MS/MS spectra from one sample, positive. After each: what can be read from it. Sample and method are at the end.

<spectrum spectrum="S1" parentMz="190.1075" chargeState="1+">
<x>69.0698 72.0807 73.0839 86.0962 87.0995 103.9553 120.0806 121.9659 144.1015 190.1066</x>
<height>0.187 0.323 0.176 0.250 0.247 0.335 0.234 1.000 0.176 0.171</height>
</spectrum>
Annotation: Ion formula probably C8H16NO4+. This ion alone may not settle the call. Retention time: 39 s.

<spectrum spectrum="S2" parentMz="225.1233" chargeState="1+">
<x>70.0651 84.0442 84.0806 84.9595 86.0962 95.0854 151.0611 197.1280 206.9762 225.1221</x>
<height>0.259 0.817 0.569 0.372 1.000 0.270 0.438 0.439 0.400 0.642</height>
<ion>"C4H8N+ loss of C7H9NO3" "C4H6NO+ loss of C7H11NO2" "C5H10N+ loss of C6H7NO3" "" "C5H12N+ loss of C6H5NO3" "C7H11+ loss of C4H6N2O3" "" "C10H17N2O2+ loss of CO" "" "C11H17N2O3+ precursor"</ion>
</spectrum>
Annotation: Ion formula probably C11H17N2O3+. Retention time: 43 s.
Possible structures for C11H16N2O3 [M+H]+ (probability): Vinbarbital, CCC=C(C)C1(CC)C(=O)NC(=O)NC1=O, p=16%; not listed, p=84%

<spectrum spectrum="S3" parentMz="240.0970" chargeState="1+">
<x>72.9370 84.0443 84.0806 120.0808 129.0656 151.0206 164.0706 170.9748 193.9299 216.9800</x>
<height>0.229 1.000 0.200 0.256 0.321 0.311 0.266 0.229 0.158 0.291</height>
<ion>"" "C4H6NO+ loss of C6H8N2O3" "C5H10N+ loss of C5H4N2O4" "C8H10N+ loss of C2H4N2O4" "C5H9N2O2+ loss of C5H5NO2" "" "C9H10NO2+ loss of CH4N2O2" "" "" ""</ion>
</spectrum>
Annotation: Ion formula probably C10H14N3O4+. Possibly formed in the source. Retention time: 73 s.

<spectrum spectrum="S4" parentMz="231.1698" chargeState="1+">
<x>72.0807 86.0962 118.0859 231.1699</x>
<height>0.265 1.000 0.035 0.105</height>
<ion>"C4H10N+ loss of C7H13NO3" "C5H12N+ loss of C6H11NO3" "" "C11H23N2O3+ precursor"</ion>
</spectrum>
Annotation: [M+H]+ of C11H22N2O3; a weak lead is H-Ile-Val-OH, CCC(C)C(N)C(=O)NC(C(=O)O)C(C)C or something close to it. Likely class: Carboxylic acids and derivatives. Retention time: 99 s.
Possible structures for C11H22N2O3 [M+H]+ (probability): H-Ile-Val-OH, CCC(C)C(N)C(=O)NC(C(=O)O)C(C)C, p=52%; Leucylvaline, CC(C)CC(N)C(=O)NC(C(=O)O)C(C)C, p=6%; not listed, p=42%

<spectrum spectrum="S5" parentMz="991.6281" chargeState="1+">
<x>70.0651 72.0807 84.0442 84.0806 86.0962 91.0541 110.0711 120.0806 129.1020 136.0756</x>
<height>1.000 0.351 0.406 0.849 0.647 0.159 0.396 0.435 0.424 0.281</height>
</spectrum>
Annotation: By mass alone: 136.0756 C8H10NO+, 129.1020 C6H13N2O+, 120.0806 C8H10N+, 110.0711 C5H8N3+, 91.0541 C7H7+, 86.0962 C5H12N+, 84.0806 C5H10N+, 84.0442 C4H6NO+, 72.0807 C4H10N+, 70.0651 C4H8N+. Often a marker: 136.0756 (tyrosine immonium), 120.0806 (phenylalanine immonium), 110.0711 (histidine immonium); isomers are possible. Retention time: 162 s.

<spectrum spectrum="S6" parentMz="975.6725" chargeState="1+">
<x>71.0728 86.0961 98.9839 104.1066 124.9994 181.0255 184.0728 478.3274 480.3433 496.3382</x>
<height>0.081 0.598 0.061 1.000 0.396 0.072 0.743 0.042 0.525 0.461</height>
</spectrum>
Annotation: By mass alone: 104.1066 C5H14NO+, 86.0961 C5H12N+. Often a marker: 104.1066 (choline); isomers are possible. Retention time: 179 s.

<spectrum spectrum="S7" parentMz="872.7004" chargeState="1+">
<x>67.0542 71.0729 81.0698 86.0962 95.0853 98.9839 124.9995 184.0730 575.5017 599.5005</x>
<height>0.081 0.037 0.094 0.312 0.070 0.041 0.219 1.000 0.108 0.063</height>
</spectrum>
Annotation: Ion formula probably C50H97NO8P+. What was isolated is the M+2 isotope of that ion. Retention time: 228 s.

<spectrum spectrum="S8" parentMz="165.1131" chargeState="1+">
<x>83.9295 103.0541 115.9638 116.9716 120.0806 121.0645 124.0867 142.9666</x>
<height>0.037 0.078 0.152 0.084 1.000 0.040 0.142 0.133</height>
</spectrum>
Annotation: Composition C8H13N4+; not identified further. A better scan would help confirm this. Retention time: 340 s.

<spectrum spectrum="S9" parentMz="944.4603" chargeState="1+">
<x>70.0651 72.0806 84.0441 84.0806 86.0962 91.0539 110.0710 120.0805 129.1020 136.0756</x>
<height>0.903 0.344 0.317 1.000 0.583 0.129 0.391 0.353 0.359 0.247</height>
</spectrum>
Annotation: By mass alone: 136.0756 C8H10NO+, 129.1020 C6H13N2O+, 120.0805 C8H10N+, 110.0710 C5H8N3+, 91.0539 C7H7+, 86.0962 C5H12N+, 84.0806 C5H10N+, 84.0441 C4H6NO+, 72.0806 C4H10N+, 70.0651 C4H8N+. Often a marker: 136.0756 (tyrosine immonium), 120.0805 (phenylalanine immonium), 110.0710 (histidine immonium); isomers are possible. Retention time: 356 s.

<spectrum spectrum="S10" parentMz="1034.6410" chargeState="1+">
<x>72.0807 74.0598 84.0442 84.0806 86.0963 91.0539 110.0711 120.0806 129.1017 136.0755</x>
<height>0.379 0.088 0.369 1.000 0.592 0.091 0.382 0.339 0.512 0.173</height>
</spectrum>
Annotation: By mass alone: 136.0755 C8H10NO+, 129.1017 C6H13N2O+, 120.0806 C8H10N+, 110.0711 C5H8N3+, 91.0539 C7H7+, 86.0963 C5H12N+, 84.0806 C5H10N+, 84.0442 C4H6NO+, 74.0598 C3H8NO+, 72.0807 C4H10N+. Often a marker: 136.0755 (tyrosine immonium), 120.0806 (phenylalanine immonium), 110.0711 (histidine immonium); isomers are possible. Retention time: 356 s.

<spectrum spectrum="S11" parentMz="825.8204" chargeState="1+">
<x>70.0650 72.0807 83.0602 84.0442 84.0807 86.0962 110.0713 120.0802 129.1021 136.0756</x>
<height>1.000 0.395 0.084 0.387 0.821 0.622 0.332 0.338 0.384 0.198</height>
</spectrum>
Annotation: By mass alone: 136.0756 C8H10NO+, 129.1021 C6H13N2O+, 120.0802 C8H10N+, 110.0713 C5H8N3+, 86.0962 C5H12N+, 84.0807 C5H10N+, 84.0442 C4H6NO+, 83.0602 C4H7N2+, 72.0807 C4H10N+, 70.0650 C4H8N+. Often a marker: 136.0756 (tyrosine immonium), 120.0802 (phenylalanine immonium), 110.0713 (histidine immonium); isomers are possible. Retention time: 361 s.

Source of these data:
Acquired on: Q Exactive
Run type: pooled QC
Method: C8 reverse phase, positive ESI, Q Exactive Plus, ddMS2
Data set: Mice GIMap Stomach Positive
MassIVE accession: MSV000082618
